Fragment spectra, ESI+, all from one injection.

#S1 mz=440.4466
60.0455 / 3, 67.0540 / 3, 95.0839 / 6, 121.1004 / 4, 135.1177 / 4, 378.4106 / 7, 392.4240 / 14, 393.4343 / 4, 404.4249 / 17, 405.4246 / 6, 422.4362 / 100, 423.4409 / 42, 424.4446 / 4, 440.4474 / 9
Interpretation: Precursor loses H2O to 422.4362, 2 H2O to 404.4249. Ranked ion formulas (unconfirmed): C28H58NO2+ (60% of fragment height). The first would be C28H57NO2 as [M+H]+. Assuming C28H58NO2+: assigned ions: 422.4362 C28H56NO+, 404.4249 C28H54N+, 392.4240 C27H54N+. tR 9.9 min.

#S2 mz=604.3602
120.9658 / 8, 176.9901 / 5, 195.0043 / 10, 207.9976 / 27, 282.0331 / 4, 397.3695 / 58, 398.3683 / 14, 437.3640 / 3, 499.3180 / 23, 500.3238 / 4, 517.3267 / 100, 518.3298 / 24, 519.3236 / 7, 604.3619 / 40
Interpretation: Probably LPS 22:0, C28H56NO9P, as [M+Na]+. Estimated probability 0.84. tR 8.8 min.
Annotated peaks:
  207.9976 C3H8NNaO6P+
  499.3180 C27H48O6P+
  604.3619 precursor

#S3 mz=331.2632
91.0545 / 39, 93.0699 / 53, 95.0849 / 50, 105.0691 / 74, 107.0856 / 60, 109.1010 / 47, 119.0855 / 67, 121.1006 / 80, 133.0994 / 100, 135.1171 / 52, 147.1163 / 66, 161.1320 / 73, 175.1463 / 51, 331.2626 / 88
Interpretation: Ion formula C22H35O2+; adduct and structure open. Estimated probability 1.00. tR 8.6 min.
Annotated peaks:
  91.0545 C7H7+
  93.0699 C7H9+
  95.0849 C7H11+
  105.0691 C8H9+
  107.0856 C8H11+
  109.1010 C8H13+
  119.0855 C9H11+
  121.1006 C9H13+
  135.1171 C10H15+
  147.1163 C11H15+
  161.1320 C12H17+
  331.2626 precursor

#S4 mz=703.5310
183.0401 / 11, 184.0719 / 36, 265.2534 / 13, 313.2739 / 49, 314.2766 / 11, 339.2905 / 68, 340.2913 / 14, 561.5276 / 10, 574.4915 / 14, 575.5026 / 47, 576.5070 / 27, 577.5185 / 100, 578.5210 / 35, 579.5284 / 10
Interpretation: Unassigned. tR 9.9 min.

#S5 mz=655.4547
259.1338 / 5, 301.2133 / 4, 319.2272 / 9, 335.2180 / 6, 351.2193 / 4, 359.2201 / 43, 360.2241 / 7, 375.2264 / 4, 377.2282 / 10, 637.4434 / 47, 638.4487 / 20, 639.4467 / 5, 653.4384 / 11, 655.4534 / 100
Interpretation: Precursor loses H2O to 637.4434. tR 8.6 min.

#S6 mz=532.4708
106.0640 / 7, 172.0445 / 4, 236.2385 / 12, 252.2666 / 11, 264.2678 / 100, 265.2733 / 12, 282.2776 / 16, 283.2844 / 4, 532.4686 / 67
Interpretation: Tentatively the lipid Cer 32:1;O2 (C32H63NO3, [M+Na]+). Another ion of the same compound would help confirm this. Estimated probability 0.65. tR 10.8 min.
Annotated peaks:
  106.0640 C7H8N+
  252.2666 C17H34N+
  264.2678 C18H34N+
  282.2776 C18H36NO+
  532.4686 precursor

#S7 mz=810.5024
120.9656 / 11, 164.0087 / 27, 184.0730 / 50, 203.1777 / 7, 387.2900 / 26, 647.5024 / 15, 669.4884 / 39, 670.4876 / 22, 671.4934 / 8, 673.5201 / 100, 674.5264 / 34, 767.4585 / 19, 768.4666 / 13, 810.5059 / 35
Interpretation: Best ion formula, uncertain: C45H74NNaO8P+. Class: Glycerophospholipids. Another ion of the same compound would help confirm this. Estimated probability 0.84. tR 10.3 min.
Annotated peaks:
  164.0087 C2H8NNaO4P+
  647.5024 C43H67O4+
  669.4884 C41H68NO4P+•
  767.4585 C43H69NaO8P+ (loss of C2H5N)
  768.4666 C43H70NaO8P+•
  810.5059 precursor

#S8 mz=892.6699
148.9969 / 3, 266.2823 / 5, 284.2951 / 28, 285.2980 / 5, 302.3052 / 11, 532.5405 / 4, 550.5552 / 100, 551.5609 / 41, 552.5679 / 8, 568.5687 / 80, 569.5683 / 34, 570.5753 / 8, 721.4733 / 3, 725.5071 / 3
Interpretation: Tentatively the lipid Hex2Cer 36:0;O2 (C48H93NO13, [M+H]+). Estimated probability 0.53. tR 10.9 min.
Annotated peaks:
  266.2823 C18H36N+
  284.2951 C18H38NO+
  302.3052 C18H40NO2+
  550.5552 C36H72NO2+
  552.5679 C36H74NO2+

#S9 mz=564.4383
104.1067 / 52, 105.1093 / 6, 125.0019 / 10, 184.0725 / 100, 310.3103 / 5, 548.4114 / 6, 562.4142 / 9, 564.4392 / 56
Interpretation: Tentatively the lipid LPC O-22:1 (C30H62NO6P, [M+H]+). Estimated probability 0.93. tR 8.7 min.
Annotated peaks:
  104.1067 C5H14NO+
  184.0725 C5H15NO4P+
  310.3103 C20H40NO+
  564.4392 precursor

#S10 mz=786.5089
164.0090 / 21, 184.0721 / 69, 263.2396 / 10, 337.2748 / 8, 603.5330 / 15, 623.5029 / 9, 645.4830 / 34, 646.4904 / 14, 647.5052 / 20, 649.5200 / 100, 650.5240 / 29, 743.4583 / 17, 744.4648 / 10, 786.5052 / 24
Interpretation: Best ion formula, uncertain: C43H74NNaO8P+. Estimated probability 0.52. tR 10.6 min.
Annotated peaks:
  623.5029 C41H67O4+
  645.4830 C41H66NaO4+
  646.4904 C37H70NNaO4P+
  649.5200 C39H72NO4P+•
  743.4583 C41H69NaO8P+ (loss of C2H5N)
  744.4648 C41H70NaO8P+•
  786.5052 precursor

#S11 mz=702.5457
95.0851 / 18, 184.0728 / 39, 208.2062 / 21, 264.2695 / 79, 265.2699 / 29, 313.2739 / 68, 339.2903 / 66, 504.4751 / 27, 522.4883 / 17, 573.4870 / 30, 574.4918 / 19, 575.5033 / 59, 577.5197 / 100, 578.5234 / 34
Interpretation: Best ion formula, uncertain: C39H77NO7P+. This scan alone may not settle the call. Estimated probability 0.81. tR 10.0 min.
Annotated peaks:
  95.0851 C7H11+
  184.0728 C5H15NO4P+
  208.2062 C14H26N+
  313.2739 C19H37O3+
  339.2903 C24H37N+•
  504.4751 C33H62NO2+
  522.4883 C33H64NO3+
  573.4870 C37H65O4+
  574.4918 C33H69NO4P+
  575.5033 C37H67O4+
  577.5197 C37H69O4+

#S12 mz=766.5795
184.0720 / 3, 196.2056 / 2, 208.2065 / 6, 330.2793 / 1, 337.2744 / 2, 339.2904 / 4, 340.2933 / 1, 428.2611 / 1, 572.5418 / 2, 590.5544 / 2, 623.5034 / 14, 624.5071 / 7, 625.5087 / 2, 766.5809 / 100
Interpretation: Tentatively the lipid HexCer 36:1;O3 (C42H81NO9, [M+Na]+). Another ion of the same compound would help confirm this. Estimated probability 0.54. tR 10.8 min.
Annotated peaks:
  196.2056 C13H26N+
  330.2793 C22H36NO+
  339.2904 C24H37N+•
  623.5034 C41H67O4+
  766.5809 precursor

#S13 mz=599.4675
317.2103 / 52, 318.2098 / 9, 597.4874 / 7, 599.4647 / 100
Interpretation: Best ion formula, uncertain: C36H64NaO5+. This scan alone may not settle the call. Estimated probability 0.71. tR 10.9 min.
Annotated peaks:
  317.2103 C20H29O3+
  599.4647 precursor

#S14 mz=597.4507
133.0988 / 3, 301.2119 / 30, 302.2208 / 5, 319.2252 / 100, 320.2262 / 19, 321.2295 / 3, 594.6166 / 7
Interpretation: Best ion formula, uncertain: C36H62NaO5+. Estimated probability 0.64. tR 9.9 min.
Annotated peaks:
  301.2119 C18H30NaO2+
  319.2252 C20H31O3+
Chance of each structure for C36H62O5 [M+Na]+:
  CCC=CCC=CCC(O)CCCCCCCCC(=O)OC(CC=CCC=CCC)CCCCCCCCC(=O)O: 0.10
  CCC=CCCC(O)CC=CCCCCCCCC(=O)OC(CC=CCCCCCCCC(=O)O)CCC=CCC: 0.05
  none of these: 0.85

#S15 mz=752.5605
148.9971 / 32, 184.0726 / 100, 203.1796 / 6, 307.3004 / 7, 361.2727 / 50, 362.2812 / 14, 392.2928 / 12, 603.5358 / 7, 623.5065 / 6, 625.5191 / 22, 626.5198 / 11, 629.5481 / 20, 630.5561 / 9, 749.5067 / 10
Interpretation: Best ion formula, uncertain: C43H79NO7P+. Class: Glycerophospholipids. Estimated probability 0.56. tR 9.5 min.
Annotated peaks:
  184.0726 C5H15NO4P+
  203.1796 C15H23+
  361.2727 C23H37O3+
  362.2812 C19H41NO3P+
  625.5191 C41H69O4+
  629.5481 C41H73O4+

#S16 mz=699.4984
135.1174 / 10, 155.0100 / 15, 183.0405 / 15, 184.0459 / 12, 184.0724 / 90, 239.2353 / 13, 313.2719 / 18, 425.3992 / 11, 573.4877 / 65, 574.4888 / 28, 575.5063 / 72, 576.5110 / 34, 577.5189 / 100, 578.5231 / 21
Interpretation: No annotation. tR 9.4 min.

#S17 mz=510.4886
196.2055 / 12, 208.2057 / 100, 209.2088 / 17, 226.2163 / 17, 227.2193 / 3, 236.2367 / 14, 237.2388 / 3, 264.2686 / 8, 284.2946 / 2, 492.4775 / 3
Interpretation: Probably Cer 32:1;O2, C32H63NO3, as [M+H]+. Estimated probability 0.74. tR 10.8 min.
Annotated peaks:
  196.2055 C13H26N+
  208.2057 C14H26N+
  226.2163 C14H28NO+
  236.2367 C16H30N+
  264.2686 C18H34N+

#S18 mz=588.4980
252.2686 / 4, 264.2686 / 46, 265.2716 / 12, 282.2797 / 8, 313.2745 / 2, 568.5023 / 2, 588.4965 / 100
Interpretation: Probably Cer 35:2;O3, C35H67NO4, as [M+Na]+. Another ion of the same compound would help confirm this. Estimated probability 0.80. tR 10.8 min.
Annotated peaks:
  252.2686 C17H34N+
  264.2686 C18H34N+
  588.4965 precursor

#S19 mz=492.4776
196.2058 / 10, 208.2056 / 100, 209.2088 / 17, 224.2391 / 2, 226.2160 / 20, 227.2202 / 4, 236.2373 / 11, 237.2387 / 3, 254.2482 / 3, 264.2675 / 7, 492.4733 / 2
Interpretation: Probably Cer 32:1;O2, C32H63NO3, as [M+H-H2O]+. Estimated probability 0.74. tR 10.8 min.
Annotated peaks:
  196.2058 C13H26N+
  208.2056 C14H26N+
  226.2160 C14H28NO+
  236.2373 C16H30N+
  264.2675 C18H34N+
  492.4733 precursor

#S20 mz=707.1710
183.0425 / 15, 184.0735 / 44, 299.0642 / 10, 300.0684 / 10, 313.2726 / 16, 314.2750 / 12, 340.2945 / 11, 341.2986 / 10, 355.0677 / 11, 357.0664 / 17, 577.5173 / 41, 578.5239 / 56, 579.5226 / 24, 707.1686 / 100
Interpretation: No annotation. tR 10.0 min.

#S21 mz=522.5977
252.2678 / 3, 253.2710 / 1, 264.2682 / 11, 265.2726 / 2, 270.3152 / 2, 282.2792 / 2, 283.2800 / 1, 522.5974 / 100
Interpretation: Best ion formula, uncertain: C36H76N+. tR 10.3 min.

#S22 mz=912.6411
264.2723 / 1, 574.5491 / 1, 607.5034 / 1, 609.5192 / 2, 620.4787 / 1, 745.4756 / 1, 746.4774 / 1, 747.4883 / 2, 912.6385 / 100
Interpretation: Probably Hex2Cer 36:1;O2, C48H91NO13, as [M+Na]+. Another ion of the same compound would help confirm this. Estimated probability 0.88. tR 10.7 min.
Annotated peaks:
  574.5491 C36H73NNaO2+
  609.5192 C39H70NaO3+
  747.4883 C39H71O13+
  912.6385 precursor

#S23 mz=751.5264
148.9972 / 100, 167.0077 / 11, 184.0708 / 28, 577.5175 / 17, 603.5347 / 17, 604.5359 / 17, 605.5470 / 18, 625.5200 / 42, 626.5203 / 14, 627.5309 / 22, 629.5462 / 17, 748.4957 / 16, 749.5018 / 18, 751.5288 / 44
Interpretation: Likely formula C41H77O8P ([M+Na]+, ion C41H77NaO8P+). Class: Glycerophospholipids. Estimated probability 0.94. tR 10.5 min.
Annotated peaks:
  148.9972 C2H7NaO4P+
  167.0077 C2H9NaO5P+
  603.5347 C39H71O4+
  626.5203 C39H71NaO4+•
  627.5309 C39H72NaO4+
  629.5462 C39H74NaO4+
  751.5288 precursor
Chance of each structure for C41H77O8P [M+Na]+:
  CCCCCCCCC=CCCCCCCCC(=O)OCC(COP(=O)(O)OCC)OC(=O)CCCCCCCC=CCCCCCCCC: 0.30
  CCCCCCCCC=CCCCCCCCC(=O)OCC(COP(=O)(OC)OC)OC(=O)CCCCCCCC=CCCCCCCCC: 0.07
  none of these: 0.63

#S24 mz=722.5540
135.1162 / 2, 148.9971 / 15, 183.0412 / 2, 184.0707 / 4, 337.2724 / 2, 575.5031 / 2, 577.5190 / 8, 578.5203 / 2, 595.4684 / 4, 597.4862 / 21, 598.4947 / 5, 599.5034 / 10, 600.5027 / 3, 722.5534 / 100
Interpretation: Probably HexCer 34:1;O2, C40H77NO8, as [M+Na]+. Another ion of the same compound would help confirm this. Estimated probability 0.79. tR 10.4 min.
Annotated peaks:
  135.1162 C10H15+
  337.2724 C21H37O3+
  575.5031 C37H67O4+
  577.5190 C37H69O4+
  598.4947 C39H66O4+•
  599.5034 C39H67O4+
  722.5534 precursor

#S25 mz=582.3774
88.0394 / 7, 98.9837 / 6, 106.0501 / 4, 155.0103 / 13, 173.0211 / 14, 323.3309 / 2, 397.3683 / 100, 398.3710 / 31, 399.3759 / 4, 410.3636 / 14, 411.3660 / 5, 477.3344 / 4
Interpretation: Ion formula C28H57NO9P+; adduct and structure open. tR 8.8 min.

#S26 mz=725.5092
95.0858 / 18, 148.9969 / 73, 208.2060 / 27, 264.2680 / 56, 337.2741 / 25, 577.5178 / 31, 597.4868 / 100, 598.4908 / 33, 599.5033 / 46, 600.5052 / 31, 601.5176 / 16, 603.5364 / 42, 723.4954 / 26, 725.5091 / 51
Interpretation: Best ion formula, uncertain: C41H74O8P+. This scan alone may not settle the call. tR 10.6 min.

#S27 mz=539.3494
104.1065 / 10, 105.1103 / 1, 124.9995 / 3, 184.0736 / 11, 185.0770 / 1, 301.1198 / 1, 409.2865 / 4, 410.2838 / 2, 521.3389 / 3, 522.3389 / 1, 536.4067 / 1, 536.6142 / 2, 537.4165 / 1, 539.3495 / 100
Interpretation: Precursor loses H2O to 521.3389. Small ions: 104.1065 C5H14NO+. Possible markers: 104.1065 (choline). tR 8.6 min.

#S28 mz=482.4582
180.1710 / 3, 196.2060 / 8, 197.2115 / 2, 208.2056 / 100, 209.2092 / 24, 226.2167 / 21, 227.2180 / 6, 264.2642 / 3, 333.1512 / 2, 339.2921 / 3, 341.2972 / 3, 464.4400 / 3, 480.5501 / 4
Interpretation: Ranked ion formulas (unconfirmed): C30H60NO3+ (45% of fragment height). The first would be C30H59NO3 as [M+H]+. Assuming C30H60NO3+: fragments: 226.2167 C14H28NO+, 208.2056 C14H26N+, 196.2060 C13H26N+. tR 10.2 min.

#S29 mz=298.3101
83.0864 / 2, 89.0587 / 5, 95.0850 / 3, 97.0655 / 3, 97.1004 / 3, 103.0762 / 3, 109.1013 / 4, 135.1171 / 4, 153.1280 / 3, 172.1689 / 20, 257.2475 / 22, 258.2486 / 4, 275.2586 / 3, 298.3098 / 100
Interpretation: Best ion formula, uncertain: C19H40NO+. tR 8.9 min.

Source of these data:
Source given for the study: food metagenome
Acquired on: maXis
Run details: method: C18 RP-UHPLC, positive mode, Bruker maXis Impact; setting: food; extract: ethanol; food type: Lizard; material: lizard
Title: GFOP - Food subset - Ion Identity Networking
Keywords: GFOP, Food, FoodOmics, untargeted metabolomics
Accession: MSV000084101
